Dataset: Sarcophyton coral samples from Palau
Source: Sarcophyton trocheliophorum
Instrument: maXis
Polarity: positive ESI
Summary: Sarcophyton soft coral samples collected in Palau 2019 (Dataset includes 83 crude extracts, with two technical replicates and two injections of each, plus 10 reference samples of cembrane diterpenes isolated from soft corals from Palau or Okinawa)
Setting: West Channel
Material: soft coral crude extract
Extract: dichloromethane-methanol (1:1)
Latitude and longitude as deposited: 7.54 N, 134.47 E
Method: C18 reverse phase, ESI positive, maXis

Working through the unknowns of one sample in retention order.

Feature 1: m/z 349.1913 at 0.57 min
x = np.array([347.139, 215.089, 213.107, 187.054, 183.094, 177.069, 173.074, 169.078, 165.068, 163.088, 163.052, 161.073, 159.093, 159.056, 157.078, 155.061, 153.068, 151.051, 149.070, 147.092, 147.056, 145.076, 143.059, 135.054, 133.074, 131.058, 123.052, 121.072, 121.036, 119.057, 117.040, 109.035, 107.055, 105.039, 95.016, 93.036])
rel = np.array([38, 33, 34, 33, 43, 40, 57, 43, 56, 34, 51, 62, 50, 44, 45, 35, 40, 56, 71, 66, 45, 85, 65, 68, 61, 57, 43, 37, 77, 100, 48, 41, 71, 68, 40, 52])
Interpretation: Best ion formula, uncertain: C22H25N2O2+. Another ion of the same compound would help confirm this. Some main peaks are unassigned, so the spectrum may be mixed.

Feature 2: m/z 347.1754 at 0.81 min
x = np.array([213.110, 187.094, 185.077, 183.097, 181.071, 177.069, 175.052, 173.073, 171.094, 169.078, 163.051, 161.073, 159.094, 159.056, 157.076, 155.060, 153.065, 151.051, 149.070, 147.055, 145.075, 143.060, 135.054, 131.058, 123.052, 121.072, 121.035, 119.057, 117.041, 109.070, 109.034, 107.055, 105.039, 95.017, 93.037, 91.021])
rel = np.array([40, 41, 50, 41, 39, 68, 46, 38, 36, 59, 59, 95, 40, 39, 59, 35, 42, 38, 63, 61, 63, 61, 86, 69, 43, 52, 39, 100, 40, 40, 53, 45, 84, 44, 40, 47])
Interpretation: Best ion formula, uncertain: C22H23N2O2+. Possibly formed in the source. Some main peaks are unassigned, so the spectrum may be mixed.

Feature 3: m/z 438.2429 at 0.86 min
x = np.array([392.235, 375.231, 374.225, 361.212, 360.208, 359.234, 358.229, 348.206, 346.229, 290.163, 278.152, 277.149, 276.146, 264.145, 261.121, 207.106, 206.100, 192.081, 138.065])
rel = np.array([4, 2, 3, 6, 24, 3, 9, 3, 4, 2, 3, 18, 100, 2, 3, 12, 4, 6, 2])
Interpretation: Candidate ion formulas, none certain: C22H36N3O4S+ 0.57. The first would be C22H35N3O4S as [M+H]+. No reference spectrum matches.

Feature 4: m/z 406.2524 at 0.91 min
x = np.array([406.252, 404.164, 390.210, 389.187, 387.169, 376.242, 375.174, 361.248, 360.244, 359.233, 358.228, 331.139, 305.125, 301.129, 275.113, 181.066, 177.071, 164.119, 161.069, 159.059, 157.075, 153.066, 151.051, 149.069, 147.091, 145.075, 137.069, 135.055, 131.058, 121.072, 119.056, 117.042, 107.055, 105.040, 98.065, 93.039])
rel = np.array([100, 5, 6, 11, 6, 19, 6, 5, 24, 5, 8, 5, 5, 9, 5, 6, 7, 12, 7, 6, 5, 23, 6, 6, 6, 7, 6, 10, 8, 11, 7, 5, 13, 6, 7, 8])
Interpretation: Neutral losses: CH2O to 376.242. Small ions: 164.119 C9H14N3+, 153.066 C7H9N2O2+. Formula: undetermined. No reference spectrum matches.

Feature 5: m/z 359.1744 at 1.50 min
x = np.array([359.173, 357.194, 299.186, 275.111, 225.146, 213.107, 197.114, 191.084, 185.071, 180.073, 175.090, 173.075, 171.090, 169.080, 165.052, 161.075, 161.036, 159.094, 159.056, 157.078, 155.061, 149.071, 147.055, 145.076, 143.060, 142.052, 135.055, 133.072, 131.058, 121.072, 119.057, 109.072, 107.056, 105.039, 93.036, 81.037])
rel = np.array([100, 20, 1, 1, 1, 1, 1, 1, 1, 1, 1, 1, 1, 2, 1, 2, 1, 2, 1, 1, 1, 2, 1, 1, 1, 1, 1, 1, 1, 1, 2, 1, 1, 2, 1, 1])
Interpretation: Small ions: 145.076 C9H9N2+, 143.060 C9H7N2+. Formula: undetermined. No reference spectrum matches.

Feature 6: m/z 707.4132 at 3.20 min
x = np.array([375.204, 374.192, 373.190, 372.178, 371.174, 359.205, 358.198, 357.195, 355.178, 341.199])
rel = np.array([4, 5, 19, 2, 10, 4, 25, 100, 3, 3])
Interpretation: Candidate ion formulas, none certain: C37H59N2O11+ 0.17. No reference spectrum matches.

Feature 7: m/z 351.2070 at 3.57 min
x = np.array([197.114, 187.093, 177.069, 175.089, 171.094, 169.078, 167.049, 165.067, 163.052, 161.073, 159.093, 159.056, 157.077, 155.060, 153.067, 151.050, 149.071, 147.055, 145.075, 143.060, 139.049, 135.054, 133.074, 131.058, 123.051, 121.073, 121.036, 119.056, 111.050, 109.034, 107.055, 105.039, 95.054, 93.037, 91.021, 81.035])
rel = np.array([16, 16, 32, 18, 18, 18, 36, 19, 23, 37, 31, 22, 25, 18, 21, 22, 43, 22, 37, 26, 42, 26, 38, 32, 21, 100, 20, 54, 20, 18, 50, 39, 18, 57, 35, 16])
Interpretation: Small ions: 151.050 C7H7N2O2+, 145.075 C9H9N2+, 143.060 C9H7N2+. Formula: undetermined. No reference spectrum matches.

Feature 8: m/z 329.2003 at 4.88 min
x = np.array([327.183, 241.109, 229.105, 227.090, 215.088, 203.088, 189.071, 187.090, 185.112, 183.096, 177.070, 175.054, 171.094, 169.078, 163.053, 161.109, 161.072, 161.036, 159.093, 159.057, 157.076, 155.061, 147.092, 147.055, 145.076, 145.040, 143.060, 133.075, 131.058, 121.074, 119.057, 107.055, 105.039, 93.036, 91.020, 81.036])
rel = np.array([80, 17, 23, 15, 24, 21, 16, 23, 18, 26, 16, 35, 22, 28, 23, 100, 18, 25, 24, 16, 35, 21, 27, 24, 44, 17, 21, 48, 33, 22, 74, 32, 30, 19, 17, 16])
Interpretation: Small ions: 157.076 C10H9N2+, 145.076 C9H9N2+, 143.060 C9H7N2+. Formula: undetermined. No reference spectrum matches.

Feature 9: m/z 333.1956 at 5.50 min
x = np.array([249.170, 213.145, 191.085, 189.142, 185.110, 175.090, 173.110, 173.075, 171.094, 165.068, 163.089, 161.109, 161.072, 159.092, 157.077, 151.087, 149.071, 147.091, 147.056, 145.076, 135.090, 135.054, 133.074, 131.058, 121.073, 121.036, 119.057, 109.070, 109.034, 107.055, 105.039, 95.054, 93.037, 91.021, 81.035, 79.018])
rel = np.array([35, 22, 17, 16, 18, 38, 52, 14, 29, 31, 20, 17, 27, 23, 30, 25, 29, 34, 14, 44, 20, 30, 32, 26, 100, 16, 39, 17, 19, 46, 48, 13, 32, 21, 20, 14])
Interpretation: Small ions: 151.087 C8H11N2O+, 145.076 C9H9N2+, 79.018 C5H3O+. Formula: undetermined. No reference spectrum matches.

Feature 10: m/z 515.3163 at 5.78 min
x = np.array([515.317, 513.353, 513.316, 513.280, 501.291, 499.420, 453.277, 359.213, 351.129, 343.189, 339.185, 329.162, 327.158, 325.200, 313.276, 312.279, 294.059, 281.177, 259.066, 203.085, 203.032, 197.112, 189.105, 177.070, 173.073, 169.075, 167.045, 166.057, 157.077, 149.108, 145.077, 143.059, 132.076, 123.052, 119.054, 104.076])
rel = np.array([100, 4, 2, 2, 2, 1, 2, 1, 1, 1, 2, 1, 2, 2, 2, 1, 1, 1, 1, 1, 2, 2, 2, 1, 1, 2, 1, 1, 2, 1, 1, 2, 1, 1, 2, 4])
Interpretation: Small ions: 157.077 C10H9N2+, 149.108 C9H13N2+, 145.077 C9H9N2+. Formula: undetermined. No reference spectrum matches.

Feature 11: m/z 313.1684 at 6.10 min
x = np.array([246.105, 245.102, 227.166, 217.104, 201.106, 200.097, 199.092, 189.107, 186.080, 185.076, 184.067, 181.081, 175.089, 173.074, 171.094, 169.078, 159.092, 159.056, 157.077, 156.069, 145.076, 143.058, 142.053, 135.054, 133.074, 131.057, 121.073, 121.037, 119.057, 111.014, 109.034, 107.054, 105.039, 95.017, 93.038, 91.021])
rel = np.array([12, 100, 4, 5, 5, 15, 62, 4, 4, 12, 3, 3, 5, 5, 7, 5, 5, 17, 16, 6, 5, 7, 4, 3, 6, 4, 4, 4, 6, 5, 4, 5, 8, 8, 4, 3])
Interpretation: Small ions: 145.076 C9H9N2+. Formula: undetermined. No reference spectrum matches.

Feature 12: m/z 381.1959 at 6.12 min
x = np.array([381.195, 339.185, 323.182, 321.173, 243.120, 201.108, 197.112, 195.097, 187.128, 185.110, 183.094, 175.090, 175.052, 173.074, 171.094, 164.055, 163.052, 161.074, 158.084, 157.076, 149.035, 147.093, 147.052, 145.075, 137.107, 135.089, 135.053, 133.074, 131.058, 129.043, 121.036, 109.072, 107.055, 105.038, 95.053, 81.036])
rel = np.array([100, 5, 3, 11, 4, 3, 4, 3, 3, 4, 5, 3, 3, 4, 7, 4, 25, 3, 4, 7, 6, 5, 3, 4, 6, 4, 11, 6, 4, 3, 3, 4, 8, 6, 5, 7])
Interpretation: Neutral losses: C2H2O to 339.185, C2H4O2 to 321.173. Small ions: 157.076 C10H9N2+. Formula: undetermined. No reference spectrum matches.

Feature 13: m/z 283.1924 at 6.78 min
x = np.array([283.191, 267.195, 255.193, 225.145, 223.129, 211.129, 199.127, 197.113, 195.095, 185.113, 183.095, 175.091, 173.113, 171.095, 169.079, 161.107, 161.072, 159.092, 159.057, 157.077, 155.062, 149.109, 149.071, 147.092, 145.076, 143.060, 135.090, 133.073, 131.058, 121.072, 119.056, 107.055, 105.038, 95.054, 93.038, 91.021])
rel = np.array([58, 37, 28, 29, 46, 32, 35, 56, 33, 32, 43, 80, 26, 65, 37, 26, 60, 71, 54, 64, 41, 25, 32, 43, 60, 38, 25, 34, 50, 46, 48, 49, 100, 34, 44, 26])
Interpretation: Small ions: 157.077 C10H9N2+, 145.076 C9H9N2+, 143.060 C9H7N2+. Formula: undetermined. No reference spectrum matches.

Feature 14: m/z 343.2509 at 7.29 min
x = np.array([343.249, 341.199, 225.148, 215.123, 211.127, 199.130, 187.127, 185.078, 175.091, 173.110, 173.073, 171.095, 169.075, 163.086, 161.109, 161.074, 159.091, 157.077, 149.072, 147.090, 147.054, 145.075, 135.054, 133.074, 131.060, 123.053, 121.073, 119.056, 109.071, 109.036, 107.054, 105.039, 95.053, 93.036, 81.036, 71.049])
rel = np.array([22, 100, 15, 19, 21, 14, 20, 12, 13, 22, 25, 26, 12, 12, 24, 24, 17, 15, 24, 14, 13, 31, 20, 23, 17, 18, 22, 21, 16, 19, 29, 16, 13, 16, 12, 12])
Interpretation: Small ions: 71.049 C4H7O+. Formula: undetermined. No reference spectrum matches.

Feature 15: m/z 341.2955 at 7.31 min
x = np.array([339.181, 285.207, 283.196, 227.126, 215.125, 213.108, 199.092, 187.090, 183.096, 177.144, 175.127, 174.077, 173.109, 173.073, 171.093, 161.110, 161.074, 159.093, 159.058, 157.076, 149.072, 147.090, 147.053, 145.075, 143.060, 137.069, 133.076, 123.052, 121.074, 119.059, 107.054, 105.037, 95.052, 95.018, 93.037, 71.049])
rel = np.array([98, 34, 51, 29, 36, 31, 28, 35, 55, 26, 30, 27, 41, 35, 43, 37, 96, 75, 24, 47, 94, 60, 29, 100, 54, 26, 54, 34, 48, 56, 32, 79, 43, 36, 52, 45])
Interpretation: Small ions: 157.076 C10H9N2+, 143.060 C9H7N2+. Formula: undetermined. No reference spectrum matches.

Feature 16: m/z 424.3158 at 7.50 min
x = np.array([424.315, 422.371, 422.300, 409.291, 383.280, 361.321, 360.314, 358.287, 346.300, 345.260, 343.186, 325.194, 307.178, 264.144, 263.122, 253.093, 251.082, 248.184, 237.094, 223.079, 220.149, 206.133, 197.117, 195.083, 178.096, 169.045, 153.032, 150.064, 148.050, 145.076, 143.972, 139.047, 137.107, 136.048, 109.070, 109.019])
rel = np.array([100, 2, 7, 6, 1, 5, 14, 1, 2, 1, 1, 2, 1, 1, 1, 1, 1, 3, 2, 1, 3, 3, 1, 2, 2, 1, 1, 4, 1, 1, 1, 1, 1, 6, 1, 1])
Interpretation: Small ions: 148.050 C7H6N3O+, 145.076 C9H9N2+, 137.107 C8H13N2+. Formula: undetermined. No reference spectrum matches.
